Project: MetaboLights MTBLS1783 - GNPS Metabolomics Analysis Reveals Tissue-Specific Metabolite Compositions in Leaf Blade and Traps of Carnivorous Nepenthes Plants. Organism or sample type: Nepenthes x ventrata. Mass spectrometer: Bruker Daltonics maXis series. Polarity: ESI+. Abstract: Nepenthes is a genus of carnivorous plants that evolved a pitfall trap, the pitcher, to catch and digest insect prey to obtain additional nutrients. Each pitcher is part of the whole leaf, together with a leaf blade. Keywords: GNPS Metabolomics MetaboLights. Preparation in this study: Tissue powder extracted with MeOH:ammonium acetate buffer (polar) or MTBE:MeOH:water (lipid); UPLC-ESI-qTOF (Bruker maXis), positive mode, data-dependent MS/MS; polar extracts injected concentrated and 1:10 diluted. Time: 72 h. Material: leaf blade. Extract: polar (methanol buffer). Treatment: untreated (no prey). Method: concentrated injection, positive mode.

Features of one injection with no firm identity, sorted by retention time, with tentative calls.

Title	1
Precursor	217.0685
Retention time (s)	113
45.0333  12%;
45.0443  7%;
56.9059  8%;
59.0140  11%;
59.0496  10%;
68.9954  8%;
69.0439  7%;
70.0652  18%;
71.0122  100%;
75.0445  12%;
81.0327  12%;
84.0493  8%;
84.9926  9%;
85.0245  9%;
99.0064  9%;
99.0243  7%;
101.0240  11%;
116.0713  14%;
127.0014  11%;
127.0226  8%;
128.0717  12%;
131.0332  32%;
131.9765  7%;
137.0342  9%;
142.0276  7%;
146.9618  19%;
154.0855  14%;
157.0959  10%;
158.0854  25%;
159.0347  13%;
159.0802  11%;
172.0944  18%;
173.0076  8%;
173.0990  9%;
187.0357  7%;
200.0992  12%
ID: Low-mass fragments fit 127.0014 C5H3O4+, 99.0064 C4H3O3+, 75.0445 C3H7O2+, 71.0122 C3H3O2+, 70.0652 C4H8N+, 69.0439 C3H5N2+, 59.0496 C3H7O+, 45.0333 C2H5O+. No formula scored well. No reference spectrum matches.

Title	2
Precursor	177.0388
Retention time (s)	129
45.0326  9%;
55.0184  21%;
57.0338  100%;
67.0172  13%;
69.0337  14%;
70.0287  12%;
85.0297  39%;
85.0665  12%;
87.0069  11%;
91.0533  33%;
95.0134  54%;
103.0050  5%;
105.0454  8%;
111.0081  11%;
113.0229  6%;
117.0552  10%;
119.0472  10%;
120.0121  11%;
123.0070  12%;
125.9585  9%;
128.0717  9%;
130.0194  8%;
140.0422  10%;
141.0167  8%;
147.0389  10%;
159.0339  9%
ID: [M+H]+ of C6H8O6; a weak lead is Ascorbic acid, O=C1OC(C(O)CO)C(O)=C1O or something close to it.
Structure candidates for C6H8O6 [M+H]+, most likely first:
- Ascorbic acid, O=C1OC(C(O)CO)C(O)=C1O, p=0.17
- Glucuronolactone, O=CC(O)C1OC(=O)C(O)C1O, p=0.06
- O=C1OC(CO)C(O)C(O)C1=O, p=0.06
- other, p=0.71
Assigned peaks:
- m/z 45.0326 C2H5O+
- m/z 55.0184 C3H3O+
- m/z 57.0338 C3H5O+
- m/z 67.0172 C4H3O+
- m/z 69.0337 C4H5O+
- m/z 87.0069 C3H3O3+ (C3H6O3 lost)
- m/z 95.0134 C5H3O2+ (CH6O4 lost)
- m/z 111.0081 C5H3O3+ (CH6O3 lost)
- m/z 113.0229 C5H5O3+ (CH2O2 + H2O lost)

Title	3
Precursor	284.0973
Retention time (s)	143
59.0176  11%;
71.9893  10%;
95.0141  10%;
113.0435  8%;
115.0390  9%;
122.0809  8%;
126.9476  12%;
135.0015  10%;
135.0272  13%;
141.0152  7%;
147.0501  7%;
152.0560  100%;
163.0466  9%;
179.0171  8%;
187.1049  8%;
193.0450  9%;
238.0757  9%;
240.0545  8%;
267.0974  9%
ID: Likely formula C10H13N5O5 ([M+H]+, ion C10H14N5O5+).
Structure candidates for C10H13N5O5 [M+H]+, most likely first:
- Crotonoside, Nc1nc(O)nc2c1ncn2C1OC(CO)C(O)C1O, p=0.14
- other, p=0.86
Assigned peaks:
- m/z 115.0390 C5H7O3+
- m/z 152.0560 C5H6N5O+

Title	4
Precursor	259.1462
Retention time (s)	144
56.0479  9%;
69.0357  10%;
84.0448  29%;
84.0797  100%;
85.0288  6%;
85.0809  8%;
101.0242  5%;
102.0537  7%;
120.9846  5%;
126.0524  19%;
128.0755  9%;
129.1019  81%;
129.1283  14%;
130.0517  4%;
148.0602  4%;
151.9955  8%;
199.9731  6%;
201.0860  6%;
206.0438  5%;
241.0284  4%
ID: Low-mass fragments fit 129.1019 C6H13N2O+, 102.0537 C4H8NO2+, 85.0288 C4H5O2+, 84.0797 C5H10N+, 84.0448 C4H6NO+. Formula candidates: C12H23N2O2S+ (48% of fragment height). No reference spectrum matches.

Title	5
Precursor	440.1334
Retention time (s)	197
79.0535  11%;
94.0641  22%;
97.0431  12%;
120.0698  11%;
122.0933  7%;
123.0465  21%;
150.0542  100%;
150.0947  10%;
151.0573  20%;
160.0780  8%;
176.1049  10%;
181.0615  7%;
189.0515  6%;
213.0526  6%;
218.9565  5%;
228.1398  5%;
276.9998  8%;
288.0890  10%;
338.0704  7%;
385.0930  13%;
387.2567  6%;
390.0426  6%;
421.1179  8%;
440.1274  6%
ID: Low-mass fragments fit 94.0641 C6H8N+, 79.0535 C6H7+. No formula scored well. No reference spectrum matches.

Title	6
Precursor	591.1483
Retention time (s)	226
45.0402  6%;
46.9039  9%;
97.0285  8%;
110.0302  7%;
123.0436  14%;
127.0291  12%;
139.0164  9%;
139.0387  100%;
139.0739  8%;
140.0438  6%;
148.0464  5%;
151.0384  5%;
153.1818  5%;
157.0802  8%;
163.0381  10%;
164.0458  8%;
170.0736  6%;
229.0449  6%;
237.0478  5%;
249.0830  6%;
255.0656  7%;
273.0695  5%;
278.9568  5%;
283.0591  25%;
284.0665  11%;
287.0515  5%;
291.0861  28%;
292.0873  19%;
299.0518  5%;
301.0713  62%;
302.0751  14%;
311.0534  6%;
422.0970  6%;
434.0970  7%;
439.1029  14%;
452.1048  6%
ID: Tentative composition C31H27O12+. Class: Flavonoids.
Assigned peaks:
- m/z 97.0285 C5H5O2+
- m/z 123.0436 C7H7O2+
- m/z 139.0387 C7H7O3+
- m/z 151.0384 C8H7O3+
- m/z 163.0381 C9H7O3+
- m/z 255.0656 C15H11O4+
- m/z 283.0591 C16H11O5+
- m/z 284.0665 C16H12O5+•
- m/z 291.0861 C15H15O6+
- m/z 292.0873 C22H12O+•
- m/z 301.0713 C16H13O6+
- m/z 311.0534 C17H11O6+
- m/z 439.1029 C23H19O9+

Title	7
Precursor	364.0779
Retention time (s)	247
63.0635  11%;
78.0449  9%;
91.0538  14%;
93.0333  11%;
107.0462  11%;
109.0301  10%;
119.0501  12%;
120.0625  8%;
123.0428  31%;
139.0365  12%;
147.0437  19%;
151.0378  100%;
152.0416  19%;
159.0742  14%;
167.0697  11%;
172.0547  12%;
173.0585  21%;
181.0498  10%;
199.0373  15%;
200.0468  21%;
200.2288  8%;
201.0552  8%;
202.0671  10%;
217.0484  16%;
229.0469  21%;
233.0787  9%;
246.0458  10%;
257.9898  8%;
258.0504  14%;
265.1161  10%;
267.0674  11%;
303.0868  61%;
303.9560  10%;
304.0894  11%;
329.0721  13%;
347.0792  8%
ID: Low-mass fragments fit 93.0333 C6H5O+, 91.0538 C7H7+. Formula candidates: C12H18N3O8S+ (92% of fragment height). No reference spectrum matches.

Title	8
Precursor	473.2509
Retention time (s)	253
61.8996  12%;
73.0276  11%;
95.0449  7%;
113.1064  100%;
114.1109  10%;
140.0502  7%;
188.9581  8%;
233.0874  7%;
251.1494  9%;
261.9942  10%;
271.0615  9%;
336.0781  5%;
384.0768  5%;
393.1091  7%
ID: Low-mass fragments fit 113.1064 C6H13N2+, 73.0276 C3H5O2+. No formula scored well. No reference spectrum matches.
